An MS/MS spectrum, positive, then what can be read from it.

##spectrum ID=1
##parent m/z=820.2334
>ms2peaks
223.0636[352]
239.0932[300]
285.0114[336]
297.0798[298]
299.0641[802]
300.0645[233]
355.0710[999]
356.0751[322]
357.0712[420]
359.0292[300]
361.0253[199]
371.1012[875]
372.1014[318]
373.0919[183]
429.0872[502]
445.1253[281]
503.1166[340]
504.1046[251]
Reads as siloxane background ion. A better scan would help confirm this. RT = 6.5 min

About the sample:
Source: Homo sapiens
MS platform: maXis
Run type: standard
Project: DrugMetabolism
Keywords: fecal, urine, skin, healthy subjects, drug metabolism
